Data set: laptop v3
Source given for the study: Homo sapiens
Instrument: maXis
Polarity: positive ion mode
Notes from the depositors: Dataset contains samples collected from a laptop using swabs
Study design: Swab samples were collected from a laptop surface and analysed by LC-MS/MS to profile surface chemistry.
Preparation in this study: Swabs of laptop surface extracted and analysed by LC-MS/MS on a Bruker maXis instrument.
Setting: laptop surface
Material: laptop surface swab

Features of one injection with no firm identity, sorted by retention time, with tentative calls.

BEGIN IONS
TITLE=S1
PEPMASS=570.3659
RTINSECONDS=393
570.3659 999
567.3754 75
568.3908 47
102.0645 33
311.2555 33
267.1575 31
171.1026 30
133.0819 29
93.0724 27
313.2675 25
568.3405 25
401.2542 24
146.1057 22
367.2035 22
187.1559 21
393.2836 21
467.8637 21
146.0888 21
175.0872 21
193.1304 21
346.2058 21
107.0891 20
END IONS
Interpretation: No confident formula. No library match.

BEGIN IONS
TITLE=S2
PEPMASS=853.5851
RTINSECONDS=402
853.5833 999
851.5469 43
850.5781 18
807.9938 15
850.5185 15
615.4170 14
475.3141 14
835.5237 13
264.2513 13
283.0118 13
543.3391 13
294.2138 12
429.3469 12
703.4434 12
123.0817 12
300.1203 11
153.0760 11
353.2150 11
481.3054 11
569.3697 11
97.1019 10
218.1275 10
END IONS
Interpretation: Fragments with one fitting formula: 97.1019 C7H13+. No confident formula. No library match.

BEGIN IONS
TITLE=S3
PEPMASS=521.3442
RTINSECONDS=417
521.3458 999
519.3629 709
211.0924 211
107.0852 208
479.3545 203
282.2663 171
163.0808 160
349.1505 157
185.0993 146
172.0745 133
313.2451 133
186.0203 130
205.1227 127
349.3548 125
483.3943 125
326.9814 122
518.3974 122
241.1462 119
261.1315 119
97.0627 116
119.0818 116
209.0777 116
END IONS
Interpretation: Fragments with one fitting formula: 107.0852 C8H11+. No confident formula. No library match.

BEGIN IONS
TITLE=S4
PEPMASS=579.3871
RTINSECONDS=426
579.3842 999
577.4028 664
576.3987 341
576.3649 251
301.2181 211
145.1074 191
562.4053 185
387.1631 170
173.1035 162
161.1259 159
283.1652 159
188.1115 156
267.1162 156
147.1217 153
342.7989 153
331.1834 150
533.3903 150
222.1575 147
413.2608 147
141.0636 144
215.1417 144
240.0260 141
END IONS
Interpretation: Fragments with one fitting formula: 145.1074 C5H13N4O+. No confident formula. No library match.

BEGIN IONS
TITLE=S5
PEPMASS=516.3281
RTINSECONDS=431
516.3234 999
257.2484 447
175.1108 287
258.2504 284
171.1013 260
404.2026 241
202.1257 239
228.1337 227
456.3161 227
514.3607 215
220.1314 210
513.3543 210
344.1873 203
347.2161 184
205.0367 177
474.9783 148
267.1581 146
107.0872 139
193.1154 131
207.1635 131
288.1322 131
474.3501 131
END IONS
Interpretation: Tentative composition C28H47NNaO6+. A better scan would help confirm this.

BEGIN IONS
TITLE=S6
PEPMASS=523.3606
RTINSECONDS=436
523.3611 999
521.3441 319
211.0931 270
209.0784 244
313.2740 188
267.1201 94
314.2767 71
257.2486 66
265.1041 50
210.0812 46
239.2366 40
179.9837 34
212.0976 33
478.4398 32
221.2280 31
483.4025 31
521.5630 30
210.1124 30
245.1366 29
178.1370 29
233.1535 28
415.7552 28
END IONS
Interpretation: Composition C28H52NaO7+; not identified further.
Peak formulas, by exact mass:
209.0784 C9H14NaO4+
211.0931 C9H16NaO4+
233.1535 C15H21O2+
239.2366 C16H31O+
257.2486 C16H33O2+
265.1041 C12H18NaO5+
267.1201 C12H20NaO5+
313.2740 C19H37O3+
523.3611 precursor

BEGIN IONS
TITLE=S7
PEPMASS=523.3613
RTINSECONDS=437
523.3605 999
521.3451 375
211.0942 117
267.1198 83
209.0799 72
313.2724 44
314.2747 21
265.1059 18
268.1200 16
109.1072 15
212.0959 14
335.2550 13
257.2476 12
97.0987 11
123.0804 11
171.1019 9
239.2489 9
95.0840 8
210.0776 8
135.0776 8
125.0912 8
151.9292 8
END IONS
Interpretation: Composition C28H52NaO7+; not identified further.

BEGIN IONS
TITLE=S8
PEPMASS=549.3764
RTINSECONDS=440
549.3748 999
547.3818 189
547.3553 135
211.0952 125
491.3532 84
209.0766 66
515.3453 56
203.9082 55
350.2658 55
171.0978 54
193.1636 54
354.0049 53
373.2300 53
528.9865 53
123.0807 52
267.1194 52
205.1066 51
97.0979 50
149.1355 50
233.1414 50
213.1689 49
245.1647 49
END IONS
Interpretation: Fragments with one fitting formula: 123.0807 C8H11O+. No confident formula. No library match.

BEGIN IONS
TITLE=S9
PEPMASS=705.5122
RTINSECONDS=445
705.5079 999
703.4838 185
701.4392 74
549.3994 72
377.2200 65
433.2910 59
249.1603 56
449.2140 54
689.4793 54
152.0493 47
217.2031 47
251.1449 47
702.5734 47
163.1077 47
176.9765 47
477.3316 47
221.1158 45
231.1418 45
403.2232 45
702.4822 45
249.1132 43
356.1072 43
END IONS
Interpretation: No confident formula. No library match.

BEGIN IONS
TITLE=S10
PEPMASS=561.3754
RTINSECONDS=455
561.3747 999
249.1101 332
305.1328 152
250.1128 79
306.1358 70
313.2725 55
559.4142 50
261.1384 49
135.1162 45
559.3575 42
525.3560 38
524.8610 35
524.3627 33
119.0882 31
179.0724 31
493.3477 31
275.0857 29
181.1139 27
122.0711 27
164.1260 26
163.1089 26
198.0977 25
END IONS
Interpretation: Tentative composition C31H54NaO7+.

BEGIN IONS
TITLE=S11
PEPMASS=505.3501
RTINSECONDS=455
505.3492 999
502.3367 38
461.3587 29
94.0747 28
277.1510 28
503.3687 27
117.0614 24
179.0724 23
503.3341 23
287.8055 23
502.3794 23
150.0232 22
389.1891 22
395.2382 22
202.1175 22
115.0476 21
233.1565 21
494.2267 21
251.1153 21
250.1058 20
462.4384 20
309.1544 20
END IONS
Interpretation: Tentative composition C30H49O6+. A better scan would help confirm this.

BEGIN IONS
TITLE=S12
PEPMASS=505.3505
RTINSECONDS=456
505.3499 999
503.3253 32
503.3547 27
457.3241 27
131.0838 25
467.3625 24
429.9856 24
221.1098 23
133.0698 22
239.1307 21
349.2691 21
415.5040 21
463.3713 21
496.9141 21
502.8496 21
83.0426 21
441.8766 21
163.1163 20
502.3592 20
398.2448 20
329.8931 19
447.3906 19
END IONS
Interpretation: Tentative composition C30H49O6+. A better scan would help confirm this.

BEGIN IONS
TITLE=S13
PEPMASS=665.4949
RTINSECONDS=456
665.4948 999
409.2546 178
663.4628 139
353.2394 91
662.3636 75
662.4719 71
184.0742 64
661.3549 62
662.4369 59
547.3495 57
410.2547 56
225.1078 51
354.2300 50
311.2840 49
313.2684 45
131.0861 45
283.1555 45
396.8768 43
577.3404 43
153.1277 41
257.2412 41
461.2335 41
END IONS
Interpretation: Fragments with one fitting formula: 153.1277 C10H17O+, 131.0861 C10H11+. No confident formula. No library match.

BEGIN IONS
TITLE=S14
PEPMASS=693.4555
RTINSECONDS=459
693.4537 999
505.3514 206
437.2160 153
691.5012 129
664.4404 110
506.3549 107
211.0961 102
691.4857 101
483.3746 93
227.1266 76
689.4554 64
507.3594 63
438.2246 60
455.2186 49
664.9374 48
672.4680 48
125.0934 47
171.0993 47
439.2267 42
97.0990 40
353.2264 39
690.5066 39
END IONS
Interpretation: Composition C37H66NaO10+; not identified further. A better scan would help confirm this.

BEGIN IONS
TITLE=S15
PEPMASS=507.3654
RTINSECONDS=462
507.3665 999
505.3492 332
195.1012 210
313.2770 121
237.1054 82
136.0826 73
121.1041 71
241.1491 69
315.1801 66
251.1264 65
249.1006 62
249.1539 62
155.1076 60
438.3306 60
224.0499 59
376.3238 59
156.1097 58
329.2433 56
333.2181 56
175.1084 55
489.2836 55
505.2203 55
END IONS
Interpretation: Tentative composition C28H52NaO6+. This spectrum alone may not be enough to confirm it.

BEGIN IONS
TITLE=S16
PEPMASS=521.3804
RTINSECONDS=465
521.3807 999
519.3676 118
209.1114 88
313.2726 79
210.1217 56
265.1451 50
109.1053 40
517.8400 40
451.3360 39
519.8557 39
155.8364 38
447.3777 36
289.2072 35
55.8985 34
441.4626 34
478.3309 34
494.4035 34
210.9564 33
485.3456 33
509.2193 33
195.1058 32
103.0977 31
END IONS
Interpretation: Mass differences fit C2H2O3 to 447.3777. Fragments with one fitting formula: 103.0977 C3H11N4+. No confident formula. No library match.

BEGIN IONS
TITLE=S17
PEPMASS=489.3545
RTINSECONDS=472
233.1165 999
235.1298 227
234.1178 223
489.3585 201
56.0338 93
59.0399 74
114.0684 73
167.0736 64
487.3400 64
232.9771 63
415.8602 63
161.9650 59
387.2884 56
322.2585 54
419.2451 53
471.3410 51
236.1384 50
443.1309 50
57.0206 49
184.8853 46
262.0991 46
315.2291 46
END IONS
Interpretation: Tentative composition C30H49O5+. A better scan would help confirm this.
Peak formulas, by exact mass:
233.1165 C14H17O3+
387.2884 C25H39O3+
489.3585 precursor

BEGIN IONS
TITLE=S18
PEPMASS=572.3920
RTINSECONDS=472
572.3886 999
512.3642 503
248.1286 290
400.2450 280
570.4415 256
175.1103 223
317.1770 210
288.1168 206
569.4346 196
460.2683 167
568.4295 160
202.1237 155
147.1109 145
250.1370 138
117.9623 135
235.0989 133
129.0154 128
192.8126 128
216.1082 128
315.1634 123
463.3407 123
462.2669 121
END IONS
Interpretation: No confident formula. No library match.

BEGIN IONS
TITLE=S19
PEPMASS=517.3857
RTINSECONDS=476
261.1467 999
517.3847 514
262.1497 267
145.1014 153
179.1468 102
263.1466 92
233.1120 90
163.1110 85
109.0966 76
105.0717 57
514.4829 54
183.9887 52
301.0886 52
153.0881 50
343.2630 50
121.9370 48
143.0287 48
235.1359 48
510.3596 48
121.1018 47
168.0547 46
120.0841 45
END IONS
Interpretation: Likely formula C30H54O5 ([M+Na]+, ion C30H54NaO5+). A better scan would help confirm this.
Peak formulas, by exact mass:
121.1018 C9H13+
145.1014 C11H13+
153.0881 C7H14NaO2+
163.1110 C11H15O+
517.3847 precursor

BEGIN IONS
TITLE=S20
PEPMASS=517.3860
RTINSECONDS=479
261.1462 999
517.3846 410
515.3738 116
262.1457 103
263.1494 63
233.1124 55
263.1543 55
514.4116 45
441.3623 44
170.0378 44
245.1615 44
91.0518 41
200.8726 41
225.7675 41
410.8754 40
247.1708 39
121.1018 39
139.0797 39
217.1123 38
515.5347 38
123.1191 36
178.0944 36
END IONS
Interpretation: Likely formula C30H54O5 ([M+Na]+, ion C30H54NaO5+). A better scan would help confirm this.
Peak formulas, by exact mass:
261.1462 C14H22NaO3+
517.3846 precursor

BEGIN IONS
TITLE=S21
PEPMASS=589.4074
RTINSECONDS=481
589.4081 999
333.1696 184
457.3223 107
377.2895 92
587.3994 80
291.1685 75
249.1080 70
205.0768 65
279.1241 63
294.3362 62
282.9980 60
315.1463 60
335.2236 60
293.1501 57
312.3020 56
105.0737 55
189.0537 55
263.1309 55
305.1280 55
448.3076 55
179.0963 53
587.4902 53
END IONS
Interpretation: Tentative composition C35H57O7+. A better scan would help confirm this.

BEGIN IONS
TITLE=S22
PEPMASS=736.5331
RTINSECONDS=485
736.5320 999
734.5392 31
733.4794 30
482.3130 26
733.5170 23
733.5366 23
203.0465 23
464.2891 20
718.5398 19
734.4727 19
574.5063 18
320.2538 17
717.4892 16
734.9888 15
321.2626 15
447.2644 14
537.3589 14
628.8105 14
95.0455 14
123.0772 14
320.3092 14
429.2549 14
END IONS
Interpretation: Tentative composition C40H75NNaO9+. Another ion of the same compound would help confirm this.
